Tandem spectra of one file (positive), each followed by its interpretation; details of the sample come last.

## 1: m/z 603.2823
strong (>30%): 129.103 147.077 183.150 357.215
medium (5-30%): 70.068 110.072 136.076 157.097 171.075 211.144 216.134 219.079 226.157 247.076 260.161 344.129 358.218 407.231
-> Likely formula C25H42N6O9S ([M+H]+, ion C25H43N6O9S+). Likely class: Polypeptides. This scan alone may not settle the call. RT = 2.8 min.
Assigned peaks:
  m/z 110.072 C5H8N3+
  m/z 136.076 C8H10NO+
  m/z 147.077 C5H11N2O3+
  m/z 157.097 C7H13N2O2+
  m/z 171.075 C5H9N5O2+•
  m/z 183.150 C10H19N2O+
  m/z 211.144 C11H19N2O2+
  m/z 216.134 C9H18N3O3+
  m/z 260.161 C11H22N3O4+
  m/z 344.129 C14H22N3O5S+

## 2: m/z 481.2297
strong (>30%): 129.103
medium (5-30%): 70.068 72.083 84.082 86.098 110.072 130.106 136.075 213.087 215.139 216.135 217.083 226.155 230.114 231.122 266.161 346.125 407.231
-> Likely formula C22H32N4O8 ([M+H]+, ion C22H33N4O8+). This scan alone may not settle the call. RT = 2.8 min.
Assigned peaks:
  m/z 110.072 C5H8N3+
  m/z 136.075 C8H10NO+
  m/z 213.087 C9H13N2O4+
  m/z 215.139 C10H19N2O3+
  m/z 216.135 C9H18N3O3+
  m/z 217.083 C8H13N2O5+
  m/z 226.155 C11H20N3O2+
  m/z 230.114 C9H16N3O4+
  m/z 266.161 C11H24NO6+
  m/z 346.125 C13H20N3O8+

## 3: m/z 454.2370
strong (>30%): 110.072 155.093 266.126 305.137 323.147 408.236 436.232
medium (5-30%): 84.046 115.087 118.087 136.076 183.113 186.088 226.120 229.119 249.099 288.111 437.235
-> By mass alone: 136.076 C8H10NO+, 118.087 C5H12NO2+, 115.087 C5H11N2O+. RT = 2.8 min

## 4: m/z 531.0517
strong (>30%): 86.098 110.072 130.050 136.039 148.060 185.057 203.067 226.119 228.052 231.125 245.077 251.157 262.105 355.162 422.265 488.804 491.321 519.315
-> By mass alone: 130.050 C5H8NO3+. RT = 2.9 min

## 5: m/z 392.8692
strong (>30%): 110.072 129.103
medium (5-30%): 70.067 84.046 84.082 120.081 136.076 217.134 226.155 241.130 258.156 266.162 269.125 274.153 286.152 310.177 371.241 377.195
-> By mass alone: 136.076 C8H10NO+. RT = 2.9 min

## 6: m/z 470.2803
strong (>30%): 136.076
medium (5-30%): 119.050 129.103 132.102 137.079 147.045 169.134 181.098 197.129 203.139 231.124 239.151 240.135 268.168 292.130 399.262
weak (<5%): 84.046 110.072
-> By mass alone: 169.134 C9H17N2O+, 136.076 C8H10NO+, 132.102 C6H14NO2+. RT = 2.9 min

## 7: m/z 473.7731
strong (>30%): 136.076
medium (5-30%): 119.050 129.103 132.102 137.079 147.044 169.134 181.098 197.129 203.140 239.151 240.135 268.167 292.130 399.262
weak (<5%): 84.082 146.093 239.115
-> By mass alone: 169.134 C9H17N2O+, 136.076 C8H10NO+, 132.102 C6H14NO2+. RT = 2.9 min

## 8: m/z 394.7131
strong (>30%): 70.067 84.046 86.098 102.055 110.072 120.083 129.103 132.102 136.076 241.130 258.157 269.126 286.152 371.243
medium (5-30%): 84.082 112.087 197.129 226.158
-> By mass alone: 136.076 C8H10NO+, 112.087 C5H10N3+, 102.055 C4H8NO2+. RT = 2.9 min

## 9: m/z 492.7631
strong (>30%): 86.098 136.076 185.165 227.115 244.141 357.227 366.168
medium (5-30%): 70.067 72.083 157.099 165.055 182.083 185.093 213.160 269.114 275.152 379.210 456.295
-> By mass alone: 136.076 C8H10NO+. RT = 2.9 min

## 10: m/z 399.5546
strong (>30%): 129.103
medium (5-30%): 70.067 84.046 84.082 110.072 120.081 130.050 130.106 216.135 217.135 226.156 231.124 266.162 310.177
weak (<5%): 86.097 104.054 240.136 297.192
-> By mass alone: 130.050 C5H8NO3+. RT = 2.9 min

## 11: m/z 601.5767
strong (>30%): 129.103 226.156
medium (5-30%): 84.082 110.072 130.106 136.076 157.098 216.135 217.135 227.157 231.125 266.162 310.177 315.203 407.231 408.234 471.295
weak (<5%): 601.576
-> By mass alone: 136.076 C8H10NO+. RT = 2.9 min

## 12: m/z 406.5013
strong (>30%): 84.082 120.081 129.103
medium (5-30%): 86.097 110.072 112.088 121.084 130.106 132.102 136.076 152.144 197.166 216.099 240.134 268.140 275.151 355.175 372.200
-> By mass alone: 136.076 C8H10NO+, 132.102 C6H14NO2+. RT = 2.9 min

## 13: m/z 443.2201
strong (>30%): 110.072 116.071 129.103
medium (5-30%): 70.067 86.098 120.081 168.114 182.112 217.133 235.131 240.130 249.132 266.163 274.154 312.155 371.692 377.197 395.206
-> By mass alone: 116.071 C5H10NO2+. RT = 3.0 min

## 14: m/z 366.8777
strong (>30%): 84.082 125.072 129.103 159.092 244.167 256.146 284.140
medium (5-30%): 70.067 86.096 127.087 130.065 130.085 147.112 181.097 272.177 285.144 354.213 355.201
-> By mass alone: 159.092 C10H11N2+, 130.065 C9H8N+, 127.087 C6H11N2O+, 125.072 C6H9N2O+, 86.096 C5H12N+. RT = 3.0 min

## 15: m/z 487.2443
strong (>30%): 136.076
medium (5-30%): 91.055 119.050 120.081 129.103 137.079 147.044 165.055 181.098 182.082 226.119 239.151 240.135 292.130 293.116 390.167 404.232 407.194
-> Ranked ion formulas (unconfirmed): C26H35N2O7+, score 0.56. Assuming C26H35N2O7+: peaks explained: 293.116 C19H17O3+, 182.082 C9H12NO3+, 181.098 C9H13N2O2+, 165.055 C9H9O3+, 147.044 C9H7O2+, 136.076 C8H10NO+, 119.050 C8H7O+. RT = 3.0 min

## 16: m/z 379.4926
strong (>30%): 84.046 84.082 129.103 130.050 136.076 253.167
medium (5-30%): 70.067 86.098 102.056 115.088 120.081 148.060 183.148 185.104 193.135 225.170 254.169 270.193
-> By mass alone: 136.076 C8H10NO+, 130.050 C5H8NO3+, 102.056 C4H8NO2+. RT = 3.0 min

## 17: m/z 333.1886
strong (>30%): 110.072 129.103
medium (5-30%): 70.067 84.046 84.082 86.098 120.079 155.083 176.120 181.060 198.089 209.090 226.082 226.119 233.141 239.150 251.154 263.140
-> No annotation. RT = 3.0 min

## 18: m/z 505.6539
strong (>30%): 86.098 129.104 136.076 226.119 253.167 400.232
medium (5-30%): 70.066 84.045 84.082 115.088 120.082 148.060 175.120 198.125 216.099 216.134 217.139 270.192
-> By mass alone: 84.045 C4H6NO+. RT = 3.0 min

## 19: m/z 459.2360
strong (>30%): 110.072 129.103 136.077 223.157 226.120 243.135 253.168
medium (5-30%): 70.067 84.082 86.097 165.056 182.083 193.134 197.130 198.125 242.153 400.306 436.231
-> By mass alone: 136.077 C8H10NO+, 86.097 C5H12N+. RT = 3.0 min

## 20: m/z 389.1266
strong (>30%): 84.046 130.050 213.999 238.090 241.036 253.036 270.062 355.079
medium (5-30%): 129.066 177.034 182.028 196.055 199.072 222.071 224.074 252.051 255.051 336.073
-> By mass alone: 130.050 C5H8NO3+, 129.066 C5H9N2O2+. RT = 3.0 min

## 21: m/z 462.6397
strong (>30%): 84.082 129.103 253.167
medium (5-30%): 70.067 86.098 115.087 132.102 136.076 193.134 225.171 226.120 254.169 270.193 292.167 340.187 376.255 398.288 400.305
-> By mass alone: 136.076 C8H10NO+, 132.102 C6H14NO2+, 115.087 C5H11N2O+. RT = 3.0 min

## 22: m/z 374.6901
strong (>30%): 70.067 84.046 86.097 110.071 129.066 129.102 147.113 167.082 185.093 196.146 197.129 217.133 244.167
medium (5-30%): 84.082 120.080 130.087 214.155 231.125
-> By mass alone: 167.082 C8H11N2O2+, 147.113 C6H15N2O2+, 129.066 C5H9N2O2+, 110.071 C5H8N3+, 86.097 C5H12N+. RT = 3.0 min

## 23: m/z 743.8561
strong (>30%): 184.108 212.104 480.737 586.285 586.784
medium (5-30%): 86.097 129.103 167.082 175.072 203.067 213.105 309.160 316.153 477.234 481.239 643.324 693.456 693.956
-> By mass alone: 86.097 C5H12N+. RT = 3.0 min

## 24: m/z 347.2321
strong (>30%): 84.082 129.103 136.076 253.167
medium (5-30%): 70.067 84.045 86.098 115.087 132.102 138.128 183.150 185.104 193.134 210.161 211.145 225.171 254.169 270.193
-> By mass alone: 138.128 C9H16N+, 136.076 C8H10NO+, 132.102 C6H14NO2+, 115.087 C5H11N2O+. RT = 3.0 min

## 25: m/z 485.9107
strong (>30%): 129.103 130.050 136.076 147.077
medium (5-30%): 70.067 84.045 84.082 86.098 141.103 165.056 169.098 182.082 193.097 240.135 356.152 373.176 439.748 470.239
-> By mass alone: 147.077 C5H11N2O3+, 141.103 C7H13N2O+, 136.076 C8H10NO+, 130.050 C5H8NO3+. RT = 3.1 min

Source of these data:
Organism: Mus musculus
Instrument: impact
Sample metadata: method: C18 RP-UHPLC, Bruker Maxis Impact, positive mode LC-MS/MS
Tags: GNPS, Metabolomics, mus musculus
